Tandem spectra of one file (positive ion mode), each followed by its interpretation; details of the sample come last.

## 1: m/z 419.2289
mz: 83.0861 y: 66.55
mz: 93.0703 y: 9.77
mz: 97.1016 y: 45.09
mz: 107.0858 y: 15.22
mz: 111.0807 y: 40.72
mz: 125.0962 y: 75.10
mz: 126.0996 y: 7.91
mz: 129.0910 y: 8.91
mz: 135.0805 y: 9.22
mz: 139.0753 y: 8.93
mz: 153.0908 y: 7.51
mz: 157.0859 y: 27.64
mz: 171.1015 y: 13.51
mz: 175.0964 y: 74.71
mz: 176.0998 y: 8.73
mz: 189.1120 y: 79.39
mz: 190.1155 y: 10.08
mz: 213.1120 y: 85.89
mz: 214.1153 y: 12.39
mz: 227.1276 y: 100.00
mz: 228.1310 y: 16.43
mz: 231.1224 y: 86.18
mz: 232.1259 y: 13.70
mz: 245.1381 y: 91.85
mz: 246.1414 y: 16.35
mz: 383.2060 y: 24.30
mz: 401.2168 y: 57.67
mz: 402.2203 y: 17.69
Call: Tentative composition C20H35O9+. Observed at 226 s.
Annotated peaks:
- 83.0861: C6H11+
- 93.0703: C7H9+
- 97.1016: C7H13+
- 107.0858: C8H11+
- 111.0807: C7H11O+
- 125.0962: C8H13O+
- 129.0910: C7H13O2+
- 135.0805: C9H11O+
- 139.0753: C8H11O2+
- 153.0908: C9H13O2+
- 157.0859: C8H13O3+
- 171.1015: C9H15O3+
- 175.0964: C8H15O4+
- 189.1120: C9H17O4+
- 213.1120: C11H17O4+
- 227.1276: C12H19O4+
- 231.1224: C11H19O5+
- 245.1381: C12H21O5+
- 383.2060: C20H31O7+ (2 H2O lost)
- 401.2168: C20H33O8+ (H2O lost)

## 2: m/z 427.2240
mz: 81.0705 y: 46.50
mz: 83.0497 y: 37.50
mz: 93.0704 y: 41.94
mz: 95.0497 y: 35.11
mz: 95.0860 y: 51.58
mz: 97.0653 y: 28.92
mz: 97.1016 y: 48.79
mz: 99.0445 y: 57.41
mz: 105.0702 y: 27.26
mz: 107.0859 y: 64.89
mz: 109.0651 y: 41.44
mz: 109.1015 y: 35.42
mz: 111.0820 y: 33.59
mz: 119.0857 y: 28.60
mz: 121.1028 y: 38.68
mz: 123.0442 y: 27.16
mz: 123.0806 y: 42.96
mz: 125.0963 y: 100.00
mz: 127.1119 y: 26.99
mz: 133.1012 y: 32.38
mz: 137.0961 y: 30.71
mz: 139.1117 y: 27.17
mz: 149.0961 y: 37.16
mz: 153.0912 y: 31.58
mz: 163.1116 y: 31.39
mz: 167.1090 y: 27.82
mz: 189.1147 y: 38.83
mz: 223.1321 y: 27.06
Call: Ranked ion formulas (unconfirmed): C24H31N2O5+ 0.09. Low-mass fragments fit 133.1012 C10H13+, 119.0857 C9H11+, 109.1015 C8H13+, 109.0651 C7H9O+, 107.0859 C8H11+, 105.0702 C8H9+, 99.0445 C5H7O2+, 97.1016 C7H13+, 97.0653 C6H9O+, 95.0860 C7H11+, 95.0497 C6H7O+, 93.0704 C7H9+, 83.0497 C5H7O+, 81.0705 C6H9+. Observed at 234 s.

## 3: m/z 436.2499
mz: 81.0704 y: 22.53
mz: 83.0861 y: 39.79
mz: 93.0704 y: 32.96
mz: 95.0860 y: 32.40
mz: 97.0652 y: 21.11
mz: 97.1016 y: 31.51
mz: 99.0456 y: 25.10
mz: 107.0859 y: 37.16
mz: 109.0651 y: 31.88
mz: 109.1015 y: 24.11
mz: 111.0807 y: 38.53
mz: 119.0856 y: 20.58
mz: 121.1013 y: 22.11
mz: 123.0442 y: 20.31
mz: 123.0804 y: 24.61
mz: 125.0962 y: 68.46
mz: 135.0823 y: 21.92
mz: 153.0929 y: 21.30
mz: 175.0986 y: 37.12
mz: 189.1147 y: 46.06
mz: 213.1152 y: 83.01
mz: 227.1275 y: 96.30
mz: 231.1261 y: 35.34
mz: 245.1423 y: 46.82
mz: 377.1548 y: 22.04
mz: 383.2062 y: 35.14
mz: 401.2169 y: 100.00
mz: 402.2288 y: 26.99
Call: Ranked ion formulas (unconfirmed): C24H38NO4S+ 0.48. Low-mass fragments fit 121.1013 C9H13+, 119.0856 C9H11+, 111.0807 C7H11O+, 109.1015 C8H13+, 109.0651 C7H9O+, 107.0859 C8H11+, 97.1016 C7H13+, 97.0652 C6H9O+, 95.0860 C7H11+, 93.0704 C7H9+, 83.0861 C6H11+, 81.0704 C6H9+. Observed at 232 s.

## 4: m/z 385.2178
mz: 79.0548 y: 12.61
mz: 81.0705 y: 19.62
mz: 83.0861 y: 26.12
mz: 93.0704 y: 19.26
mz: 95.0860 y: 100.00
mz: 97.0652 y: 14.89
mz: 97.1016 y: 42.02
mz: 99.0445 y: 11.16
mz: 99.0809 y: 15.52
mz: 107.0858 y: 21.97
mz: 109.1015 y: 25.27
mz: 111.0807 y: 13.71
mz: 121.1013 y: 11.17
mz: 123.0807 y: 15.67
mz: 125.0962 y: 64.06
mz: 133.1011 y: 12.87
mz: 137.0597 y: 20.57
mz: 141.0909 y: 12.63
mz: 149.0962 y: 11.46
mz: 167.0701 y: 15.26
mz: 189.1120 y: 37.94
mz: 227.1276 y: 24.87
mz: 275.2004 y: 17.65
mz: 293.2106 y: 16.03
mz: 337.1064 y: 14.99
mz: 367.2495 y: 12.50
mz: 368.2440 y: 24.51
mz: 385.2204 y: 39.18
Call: Low-mass fragments fit 133.1011 C10H13+, 121.1013 C9H13+, 109.1015 C8H13+, 107.0858 C8H11+, 99.0809 C6H11O+, 99.0445 C5H7O2+, 97.1016 C7H13+, 97.0652 C6H9O+, 95.0860 C7H11+, 93.0704 C7H9+, 83.0861 C6H11+, 81.0705 C6H9+, 79.0548 C6H7+. Observed at 235 s.

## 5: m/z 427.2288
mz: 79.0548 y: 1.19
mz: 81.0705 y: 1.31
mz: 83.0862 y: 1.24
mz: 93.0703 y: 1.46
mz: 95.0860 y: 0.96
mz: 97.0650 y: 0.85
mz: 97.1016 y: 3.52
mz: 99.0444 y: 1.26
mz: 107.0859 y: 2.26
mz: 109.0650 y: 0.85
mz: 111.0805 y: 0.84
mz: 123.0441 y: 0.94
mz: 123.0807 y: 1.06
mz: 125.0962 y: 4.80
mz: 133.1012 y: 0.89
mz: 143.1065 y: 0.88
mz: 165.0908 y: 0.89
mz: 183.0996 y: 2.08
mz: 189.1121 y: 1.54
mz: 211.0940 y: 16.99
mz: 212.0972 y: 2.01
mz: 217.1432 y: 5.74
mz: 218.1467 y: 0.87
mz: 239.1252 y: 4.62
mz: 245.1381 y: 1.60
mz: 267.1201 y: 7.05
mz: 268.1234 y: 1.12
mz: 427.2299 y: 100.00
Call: Tentative composition C20H36NaO8+. Observed at 228 s.
Annotated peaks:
- 79.0548: C6H7+
- 81.0705: C6H9+
- 83.0862: C6H11+
- 93.0703: C7H9+
- 95.0860: C7H11+
- 97.0650: C6H9O+
- 97.1016: C7H13+
- 99.0444: C5H7O2+
- 107.0859: C8H11+
- 109.0650: C7H9O+
- 111.0805: C7H11O+
- 123.0441: C7H7O2+
- 125.0962: C8H13O+
- 133.1012: C10H13+
- 143.1065: C8H15O2+
- 165.0908: C10H13O2+
- 183.0996: C8H16NaO3+
- 189.1121: C9H17O4+
- 211.0940: C9H16NaO4+
- 217.1432: C11H21O4+
- 239.1252: C11H20NaO4+
- 245.1381: C12H21O5+
- 267.1201: C12H20NaO5+
- 427.2299: precursor

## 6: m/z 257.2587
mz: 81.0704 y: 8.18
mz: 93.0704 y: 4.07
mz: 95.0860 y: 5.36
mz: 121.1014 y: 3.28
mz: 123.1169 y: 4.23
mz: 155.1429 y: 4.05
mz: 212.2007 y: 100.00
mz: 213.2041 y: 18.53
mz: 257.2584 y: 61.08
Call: [M+H]+ of C15H32N2O, probably N-[3-(dimethylamino)propyl]decanamide, CCCCCCCCCC(=O)NCCCN(C)C. Observed at 232 s.
Annotated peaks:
- 81.0704: C6H9+
- 93.0704: C7H9+
- 95.0860: C7H11+
- 123.1169: C9H15+
- 155.1429: C10H19O+
- 212.2007: C13H26NO+ (C2H7N lost)
- 257.2584: precursor
Chance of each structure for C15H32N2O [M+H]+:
- N-[3-(dimethylamino)propyl]decanamide, CCCCCCCCCC(=O)NCCCN(C)C (76%)
- none of these (24%)

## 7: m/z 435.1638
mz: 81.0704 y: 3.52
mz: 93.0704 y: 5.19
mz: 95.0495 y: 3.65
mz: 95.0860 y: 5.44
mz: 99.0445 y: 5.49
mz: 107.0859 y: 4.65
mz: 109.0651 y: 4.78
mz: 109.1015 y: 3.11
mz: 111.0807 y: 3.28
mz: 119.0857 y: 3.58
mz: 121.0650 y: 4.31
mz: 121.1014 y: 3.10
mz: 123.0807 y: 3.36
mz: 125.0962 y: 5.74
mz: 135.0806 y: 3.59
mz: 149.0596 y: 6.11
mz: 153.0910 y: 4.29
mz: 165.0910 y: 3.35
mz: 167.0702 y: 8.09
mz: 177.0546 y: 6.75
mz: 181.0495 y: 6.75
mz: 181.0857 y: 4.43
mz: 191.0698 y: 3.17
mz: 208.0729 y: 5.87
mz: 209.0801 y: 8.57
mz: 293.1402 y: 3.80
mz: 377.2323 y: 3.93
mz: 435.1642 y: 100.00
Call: Tentative composition C22H27O9+. Another ion of the same compound would help confirm this. Observed at 235 s.
Annotated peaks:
- 81.0704: C6H9+
- 93.0704: C7H9+
- 95.0495: C6H7O+
- 95.0860: C7H11+
- 99.0445: C5H7O2+
- 107.0859: C8H11+
- 109.0651: C7H9O+
- 109.1015: C8H13+
- 111.0807: C7H11O+
- 119.0857: C9H11+
- 121.0650: C8H9O+
- 121.1014: C9H13+
- 125.0962: C8H13O+
- 135.0806: C9H11O+
- 149.0596: C9H9O2+
- 153.0910: C9H13O2+
- 165.0910: C10H13O2+
- 167.0702: C9H11O3+
- 177.0546: C10H9O3+
- 181.0495: C9H9O4+
- 181.0857: C10H13O3+
- 191.0698: C11H11O3+
- 208.0729: C11H12O4+•
- 209.0801: C11H13O4+
- 293.1402: C16H21O5+
- 435.1642: precursor

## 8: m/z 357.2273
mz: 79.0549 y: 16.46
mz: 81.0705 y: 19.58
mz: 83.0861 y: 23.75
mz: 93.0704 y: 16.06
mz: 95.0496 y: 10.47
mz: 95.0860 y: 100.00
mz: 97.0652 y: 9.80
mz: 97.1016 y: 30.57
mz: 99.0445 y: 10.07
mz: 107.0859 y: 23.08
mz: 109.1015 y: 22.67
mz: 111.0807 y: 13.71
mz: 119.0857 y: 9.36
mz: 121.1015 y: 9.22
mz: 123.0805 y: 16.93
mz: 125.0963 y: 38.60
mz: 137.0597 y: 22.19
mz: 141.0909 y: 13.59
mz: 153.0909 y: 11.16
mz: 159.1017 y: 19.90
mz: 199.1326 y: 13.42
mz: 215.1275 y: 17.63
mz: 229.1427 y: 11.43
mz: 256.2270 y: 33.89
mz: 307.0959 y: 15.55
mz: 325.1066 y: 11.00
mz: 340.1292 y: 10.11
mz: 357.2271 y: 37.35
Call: Likely formula C19H32O6 ([M+H]+, ion C19H33O6+). Observed at 230 s.
Annotated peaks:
- 79.0549: C6H7+
- 81.0705: C6H9+
- 83.0861: C6H11+
- 93.0704: C7H9+
- 95.0496: C6H7O+
- 95.0860: C7H11+
- 97.0652: C6H9O+
- 97.1016: C7H13+
- 99.0445: C5H7O2+
- 107.0859: C8H11+
- 109.1015: C8H13+
- 111.0807: C7H11O+
- 119.0857: C9H11+
- 121.1015: C9H13+
- 125.0963: C8H13O+
- 137.0597: C8H9O2+
- 141.0909: C8H13O2+
- 153.0909: C9H13O2+
- 159.1017: C8H15O3+
- 199.1326: C11H19O3+
- 215.1275: C11H19O4+
- 229.1427: C12H21O4+
- 357.2271: precursor

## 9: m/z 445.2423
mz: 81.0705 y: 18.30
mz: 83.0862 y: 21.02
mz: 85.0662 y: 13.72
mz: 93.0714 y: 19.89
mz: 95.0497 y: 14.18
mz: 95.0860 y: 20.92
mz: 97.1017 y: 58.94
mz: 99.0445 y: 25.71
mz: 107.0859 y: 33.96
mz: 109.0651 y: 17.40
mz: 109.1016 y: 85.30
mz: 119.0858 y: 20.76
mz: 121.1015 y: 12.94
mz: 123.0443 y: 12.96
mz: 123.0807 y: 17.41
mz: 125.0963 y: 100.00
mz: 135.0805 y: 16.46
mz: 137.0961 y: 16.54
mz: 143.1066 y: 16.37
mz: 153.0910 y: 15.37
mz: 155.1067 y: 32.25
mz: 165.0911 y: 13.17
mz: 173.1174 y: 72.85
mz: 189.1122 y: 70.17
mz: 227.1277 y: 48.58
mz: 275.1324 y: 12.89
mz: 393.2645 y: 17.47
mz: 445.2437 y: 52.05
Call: Likely formula C22H36O9 ([M+H]+, ion C22H37O9+). Observed at 225 s.
Annotated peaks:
- 81.0705: C6H9+
- 83.0862: C6H11+
- 95.0497: C6H7O+
- 95.0860: C7H11+
- 97.1017: C7H13+
- 99.0445: C5H7O2+
- 107.0859: C8H11+
- 109.0651: C7H9O+
- 109.1016: C8H13+
- 119.0858: C9H11+
- 121.1015: C9H13+
- 123.0443: C7H7O2+
- 125.0963: C8H13O+
- 135.0805: C9H11O+
- 137.0961: C9H13O+
- 143.1066: C8H15O2+
- 153.0910: C9H13O2+
- 155.1067: C9H15O2+
- 165.0911: C10H13O2+
- 173.1174: C9H17O3+
- 189.1122: C9H17O4+
- 227.1277: C12H19O4+
- 445.2437: precursor

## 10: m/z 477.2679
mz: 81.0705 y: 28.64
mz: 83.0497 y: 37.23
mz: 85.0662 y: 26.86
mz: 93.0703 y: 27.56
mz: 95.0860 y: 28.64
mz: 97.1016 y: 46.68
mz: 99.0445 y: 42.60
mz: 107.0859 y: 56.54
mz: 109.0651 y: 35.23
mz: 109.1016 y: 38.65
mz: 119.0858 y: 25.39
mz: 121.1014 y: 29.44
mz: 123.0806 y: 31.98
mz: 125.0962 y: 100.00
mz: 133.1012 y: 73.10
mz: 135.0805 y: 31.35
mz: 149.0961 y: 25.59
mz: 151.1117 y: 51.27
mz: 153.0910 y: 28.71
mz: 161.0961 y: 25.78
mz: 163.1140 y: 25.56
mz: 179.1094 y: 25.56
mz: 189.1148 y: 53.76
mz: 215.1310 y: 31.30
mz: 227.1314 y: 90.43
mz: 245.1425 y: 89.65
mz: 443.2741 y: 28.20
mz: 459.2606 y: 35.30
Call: Tentative composition C23H41O10+. Another ion of the same compound would help confirm this. Observed at 231 s.
Annotated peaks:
- 81.0705: C6H9+
- 83.0497: C5H7O+
- 93.0703: C7H9+
- 95.0860: C7H11+
- 97.1016: C7H13+
- 99.0445: C5H7O2+
- 107.0859: C8H11+
- 109.0651: C7H9O+
- 109.1016: C8H13+
- 119.0858: C9H11+
- 121.1014: C9H13+
- 125.0962: C8H13O+
- 133.1012: C10H13+
- 135.0805: C9H11O+
- 149.0961: C10H13O+
- 151.1117: C10H15O+
- 153.0910: C9H13O2+
- 161.0961: C11H13O+
- 459.2606: C23H39O9+ (H2O lost)

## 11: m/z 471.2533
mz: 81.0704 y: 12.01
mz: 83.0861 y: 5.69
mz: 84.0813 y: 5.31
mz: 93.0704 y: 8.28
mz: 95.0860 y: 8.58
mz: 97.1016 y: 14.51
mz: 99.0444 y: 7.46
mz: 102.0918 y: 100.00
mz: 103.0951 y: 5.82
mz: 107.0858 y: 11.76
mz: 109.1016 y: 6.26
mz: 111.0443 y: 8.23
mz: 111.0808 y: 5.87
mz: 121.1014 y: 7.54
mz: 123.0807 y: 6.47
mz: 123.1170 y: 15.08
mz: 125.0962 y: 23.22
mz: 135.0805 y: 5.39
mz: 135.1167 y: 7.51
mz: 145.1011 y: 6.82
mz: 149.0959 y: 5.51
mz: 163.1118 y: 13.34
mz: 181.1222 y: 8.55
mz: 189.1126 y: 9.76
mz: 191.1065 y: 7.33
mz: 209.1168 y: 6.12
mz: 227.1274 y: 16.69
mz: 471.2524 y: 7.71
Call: Ranked ion formulas (unconfirmed): C19H39N2O11+ 0.14. Low-mass fragments fit 145.1011 C11H13+, 135.1167 C10H15+, 123.1170 C9H15+, 121.1014 C9H13+, 111.0808 C7H11O+, 111.0443 C6H7O2+, 109.1016 C8H13+, 107.0858 C8H11+, 102.0918 C5H12NO+, 99.0444 C5H7O2+, 97.1016 C7H13+, 95.0860 C7H11+, 93.0704 C7H9+, 84.0813 C5H10N+, 83.0861 C6H11+, 81.0704 C6H9+. Observed at 235 s.

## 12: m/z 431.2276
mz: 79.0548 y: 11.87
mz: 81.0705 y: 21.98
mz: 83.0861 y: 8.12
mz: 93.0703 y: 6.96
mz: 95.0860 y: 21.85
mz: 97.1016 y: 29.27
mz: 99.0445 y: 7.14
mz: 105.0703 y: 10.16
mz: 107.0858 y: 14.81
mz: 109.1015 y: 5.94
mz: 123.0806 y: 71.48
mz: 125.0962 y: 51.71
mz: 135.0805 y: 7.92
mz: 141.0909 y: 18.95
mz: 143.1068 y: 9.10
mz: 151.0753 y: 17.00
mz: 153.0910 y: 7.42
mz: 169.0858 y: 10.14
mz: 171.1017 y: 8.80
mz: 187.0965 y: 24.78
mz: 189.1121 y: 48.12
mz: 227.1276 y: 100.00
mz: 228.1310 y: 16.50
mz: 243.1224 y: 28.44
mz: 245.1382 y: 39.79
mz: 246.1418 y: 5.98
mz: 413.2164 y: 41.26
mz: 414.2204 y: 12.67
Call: Tentative composition C21H35O9+. Observed at 227 s.
Annotated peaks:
- 79.0548: C6H7+
- 81.0705: C6H9+
- 83.0861: C6H11+
- 93.0703: C7H9+
- 95.0860: C7H11+
- 97.1016: C7H13+
- 99.0445: C5H7O2+
- 105.0703: C8H9+
- 107.0858: C8H11+
- 109.1015: C8H13+
- 125.0962: C8H13O+
- 135.0805: C9H11O+
- 141.0909: C8H13O2+
- 143.1068: C8H15O2+
- 151.0753: C9H11O2+
- 153.0910: C9H13O2+
- 169.0858: C9H13O3+
- 171.1017: C9H15O3+
- 187.0965: C9H15O4+
- 189.1121: C9H17O4+
- 227.1276: C12H19O4+
- 243.1224: C12H19O5+
- 245.1382: C12H21O5+
- 413.2164: C21H33O8+ (H2O lost)

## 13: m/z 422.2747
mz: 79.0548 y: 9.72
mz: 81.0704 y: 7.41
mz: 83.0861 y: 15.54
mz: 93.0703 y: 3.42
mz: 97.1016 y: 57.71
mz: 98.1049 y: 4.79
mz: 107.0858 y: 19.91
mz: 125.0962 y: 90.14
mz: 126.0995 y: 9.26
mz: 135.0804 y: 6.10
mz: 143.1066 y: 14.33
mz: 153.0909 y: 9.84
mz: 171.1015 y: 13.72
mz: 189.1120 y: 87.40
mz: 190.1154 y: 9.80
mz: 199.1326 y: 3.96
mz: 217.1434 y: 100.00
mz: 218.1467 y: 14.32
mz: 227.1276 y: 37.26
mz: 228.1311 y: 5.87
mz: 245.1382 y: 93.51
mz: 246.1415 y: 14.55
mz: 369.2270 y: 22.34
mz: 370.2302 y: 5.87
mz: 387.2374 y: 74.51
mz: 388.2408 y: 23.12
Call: Tentative composition C20H40NO8+. Observed at 229 s.
Annotated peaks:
- 79.0548: C6H7+
- 81.0704: C6H9+
- 83.0861: C6H11+
- 97.1016: C7H13+
- 107.0858: C8H11+
- 125.0962: C8H13O+
- 135.0804: C9H11O+
- 143.1066: C8H15O2+
- 153.0909: C9H13O2+
- 171.1015: C9H15O3+
- 189.1120: C9H17O4+
- 217.1434: C11H21O4+
- 227.1276: C12H19O4+
- 245.1382: C12H21O5+
- 369.2270: C20H33O6+ (2 H2O + NH3 lost)
- 387.2374: C20H35O7+ (H2O + NH3 lost)

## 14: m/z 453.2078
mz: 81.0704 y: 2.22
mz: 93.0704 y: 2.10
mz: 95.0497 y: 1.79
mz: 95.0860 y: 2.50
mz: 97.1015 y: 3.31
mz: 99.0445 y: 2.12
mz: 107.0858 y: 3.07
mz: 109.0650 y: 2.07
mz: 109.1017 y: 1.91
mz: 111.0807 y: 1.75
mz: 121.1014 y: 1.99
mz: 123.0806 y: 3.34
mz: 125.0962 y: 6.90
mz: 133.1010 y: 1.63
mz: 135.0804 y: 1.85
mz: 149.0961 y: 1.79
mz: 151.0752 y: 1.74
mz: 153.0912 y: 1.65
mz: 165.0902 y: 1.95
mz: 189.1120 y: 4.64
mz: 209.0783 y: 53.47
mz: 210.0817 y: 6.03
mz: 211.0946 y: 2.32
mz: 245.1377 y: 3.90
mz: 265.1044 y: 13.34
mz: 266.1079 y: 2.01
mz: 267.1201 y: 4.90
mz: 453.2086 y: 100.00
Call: Likely formula C21H34O9 ([M+Na]+, ion C21H34NaO9+). Observed at 227 s.
Annotated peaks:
- 81.0704: C6H9+
- 95.0860: C7H11+
- 97.1015: C7H13+
- 107.0858: C8H11+
- 125.0962: C8H13O+
- 189.1120: C9H17O4+
- 209.0783: C9H14NaO4+
- 211.0946: C9H16NaO4+
- 265.1044: C12H18NaO5+
- 267.1201: C12H20NaO5+
- 453.2086: precursor

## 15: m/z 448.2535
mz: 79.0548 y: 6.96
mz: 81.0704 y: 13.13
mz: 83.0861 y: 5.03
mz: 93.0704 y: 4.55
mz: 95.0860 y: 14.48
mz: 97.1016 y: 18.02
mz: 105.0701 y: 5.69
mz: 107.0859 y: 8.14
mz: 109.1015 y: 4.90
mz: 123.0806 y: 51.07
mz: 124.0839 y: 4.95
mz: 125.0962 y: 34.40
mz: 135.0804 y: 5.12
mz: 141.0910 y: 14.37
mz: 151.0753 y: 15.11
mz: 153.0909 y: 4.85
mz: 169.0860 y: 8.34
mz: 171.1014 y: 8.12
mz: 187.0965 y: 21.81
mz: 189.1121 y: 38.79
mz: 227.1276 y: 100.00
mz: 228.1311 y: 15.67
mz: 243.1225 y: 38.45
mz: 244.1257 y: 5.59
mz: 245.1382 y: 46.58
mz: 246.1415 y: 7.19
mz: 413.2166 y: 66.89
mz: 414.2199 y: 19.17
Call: Tentative composition C21H38NO9+. Observed at 226 s.
Annotated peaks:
- 79.0548: C6H7+
- 81.0704: C6H9+
- 83.0861: C6H11+
- 93.0704: C7H9+
- 95.0860: C7H11+
- 97.1016: C7H13+
- 105.0701: C8H9+
- 107.0859: C8H11+
- 109.1015: C8H13+
- 125.0962: C8H13O+
- 135.0804: C9H11O+
- 141.0910: C8H13O2+
- 151.0753: C9H11O2+
- 153.0909: C9H13O2+
- 169.0860: C9H13O3+
- 171.1014: C9H15O3+
- 187.0965: C9H15O4+
- 189.1121: C9H17O4+
- 227.1276: C12H19O4+
- 243.1225: C12H19O5+
- 245.1382: C12H21O5+
- 413.2166: C21H33O8+ (H2O + NH3 lost)

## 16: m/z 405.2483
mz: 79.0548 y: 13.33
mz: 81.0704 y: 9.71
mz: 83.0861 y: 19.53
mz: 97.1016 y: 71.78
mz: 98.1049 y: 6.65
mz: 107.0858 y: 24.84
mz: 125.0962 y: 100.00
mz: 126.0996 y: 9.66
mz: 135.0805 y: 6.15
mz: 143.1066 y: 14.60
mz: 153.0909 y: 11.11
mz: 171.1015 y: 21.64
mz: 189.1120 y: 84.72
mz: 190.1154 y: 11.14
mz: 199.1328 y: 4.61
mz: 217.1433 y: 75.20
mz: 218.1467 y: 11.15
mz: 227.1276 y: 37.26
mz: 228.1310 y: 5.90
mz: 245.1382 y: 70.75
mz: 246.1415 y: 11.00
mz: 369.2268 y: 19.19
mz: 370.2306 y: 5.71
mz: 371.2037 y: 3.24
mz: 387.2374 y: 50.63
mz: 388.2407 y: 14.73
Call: Tentative composition C20H37O8+. Observed at 228 s.
Annotated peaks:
- 79.0548: C6H7+
- 81.0704: C6H9+
- 83.0861: C6H11+
- 97.1016: C7H13+
- 107.0858: C8H11+
- 125.0962: C8H13O+
- 135.0805: C9H11O+
- 143.1066: C8H15O2+
- 153.0909: C9H13O2+
- 171.1015: C9H15O3+
- 189.1120: C9H17O4+
- 199.1328: C11H19O3+
- 217.1433: C11H21O4+
- 227.1276: C12H19O4+
- 245.1382: C12H21O5+
- 369.2268: C20H33O6+ (2 H2O lost)
- 387.2374: C20H35O7+ (H2O lost)

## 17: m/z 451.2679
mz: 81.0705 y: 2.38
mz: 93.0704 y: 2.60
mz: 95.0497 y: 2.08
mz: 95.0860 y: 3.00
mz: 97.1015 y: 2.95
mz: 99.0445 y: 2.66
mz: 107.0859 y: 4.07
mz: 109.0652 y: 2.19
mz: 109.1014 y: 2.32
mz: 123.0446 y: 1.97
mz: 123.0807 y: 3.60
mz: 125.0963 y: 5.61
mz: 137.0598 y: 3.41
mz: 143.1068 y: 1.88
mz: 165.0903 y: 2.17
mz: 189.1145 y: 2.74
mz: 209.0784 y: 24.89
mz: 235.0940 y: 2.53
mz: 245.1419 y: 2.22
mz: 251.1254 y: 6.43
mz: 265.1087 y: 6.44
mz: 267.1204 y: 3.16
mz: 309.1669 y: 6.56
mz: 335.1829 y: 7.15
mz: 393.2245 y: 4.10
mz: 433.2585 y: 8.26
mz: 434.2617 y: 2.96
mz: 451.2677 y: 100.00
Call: Ranked ion formulas (unconfirmed): C23H40NaO7+ 0.29; C24H36N4NaO3+ 0.08. Precursor loses H2O to 433.2585. Low-mass fragments fit 123.0446 C7H7O2+, 109.1014 C8H13+, 109.0652 C7H9O+, 107.0859 C8H11+, 99.0445 C5H7O2+, 97.1015 C7H13+, 95.0860 C7H11+, 95.0497 C6H7O+, 93.0704 C7H9+, 81.0705 C6H9+. Observed at 228 s.

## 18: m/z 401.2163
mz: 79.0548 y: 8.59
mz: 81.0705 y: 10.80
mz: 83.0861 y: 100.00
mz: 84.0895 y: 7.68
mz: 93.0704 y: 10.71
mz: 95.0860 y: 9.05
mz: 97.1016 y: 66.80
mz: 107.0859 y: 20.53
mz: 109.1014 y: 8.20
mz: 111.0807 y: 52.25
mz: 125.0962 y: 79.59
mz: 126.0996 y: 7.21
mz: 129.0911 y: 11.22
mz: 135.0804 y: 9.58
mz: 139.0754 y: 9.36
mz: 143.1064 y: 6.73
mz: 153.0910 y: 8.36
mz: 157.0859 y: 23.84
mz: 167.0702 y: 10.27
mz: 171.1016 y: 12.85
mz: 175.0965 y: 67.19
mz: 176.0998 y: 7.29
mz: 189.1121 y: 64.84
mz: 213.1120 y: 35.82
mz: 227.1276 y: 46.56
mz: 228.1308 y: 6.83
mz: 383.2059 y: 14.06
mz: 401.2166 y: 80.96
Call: Tentative composition C20H33O8+. Observed at 229 s.
Annotated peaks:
- 79.0548: C6H7+
- 81.0705: C6H9+
- 83.0861: C6H11+
- 93.0704: C7H9+
- 95.0860: C7H11+
- 97.1016: C7H13+
- 107.0859: C8H11+
- 109.1014: C8H13+
- 111.0807: C7H11O+
- 125.0962: C8H13O+
- 129.0911: C7H13O2+
- 135.0804: C9H11O+
- 139.0754: C8H11O2+
- 143.1064: C8H15O2+
- 153.0910: C9H13O2+
- 157.0859: C8H13O3+
- 167.0702: C9H11O3+
- 171.1016: C9H15O3+
- 175.0965: C8H15O4+
- 189.1121: C9H17O4+
- 213.1120: C11H17O4+
- 227.1276: C12H19O4+
- 383.2059: C20H31O7+ (H2O lost)
- 401.2166: precursor

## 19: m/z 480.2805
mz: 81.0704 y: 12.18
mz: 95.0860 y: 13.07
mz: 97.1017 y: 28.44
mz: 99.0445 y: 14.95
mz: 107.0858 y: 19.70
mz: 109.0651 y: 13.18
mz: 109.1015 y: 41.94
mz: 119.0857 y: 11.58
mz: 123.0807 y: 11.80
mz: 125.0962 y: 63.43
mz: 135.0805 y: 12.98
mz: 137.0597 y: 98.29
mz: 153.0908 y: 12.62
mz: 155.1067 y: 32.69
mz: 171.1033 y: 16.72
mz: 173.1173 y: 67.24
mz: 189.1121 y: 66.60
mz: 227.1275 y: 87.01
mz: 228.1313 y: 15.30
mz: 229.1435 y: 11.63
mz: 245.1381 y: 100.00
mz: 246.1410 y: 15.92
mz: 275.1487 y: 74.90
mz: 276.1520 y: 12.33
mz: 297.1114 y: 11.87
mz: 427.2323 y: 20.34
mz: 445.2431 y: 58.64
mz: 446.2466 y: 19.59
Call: Tentative composition C22H42NO10+. Observed at 224 s.
Annotated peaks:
- 81.0704: C6H9+
- 95.0860: C7H11+
- 97.1017: C7H13+
- 99.0445: C5H7O2+
- 107.0858: C8H11+
- 109.0651: C7H9O+
- 109.1015: C8H13+
- 119.0857: C9H11+
- 125.0962: C8H13O+
- 135.0805: C9H11O+
- 137.0597: C8H9O2+
- 153.0908: C9H13O2+
- 155.1067: C9H15O2+
- 173.1173: C9H17O3+
- 189.1121: C9H17O4+
- 227.1275: C12H19O4+
- 229.1435: C12H21O4+
- 245.1381: C12H21O5+
- 275.1487: C13H23O6+
- 427.2323: C22H35O8+ (2 H2O + NH3 lost)
- 445.2431: C22H37O9+ (H2O + NH3 lost)

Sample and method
Organism or sample type: Homo sapiens
Instrument: Q Exactive
Study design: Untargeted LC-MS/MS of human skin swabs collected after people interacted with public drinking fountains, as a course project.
This injection: material: skin swab
Project: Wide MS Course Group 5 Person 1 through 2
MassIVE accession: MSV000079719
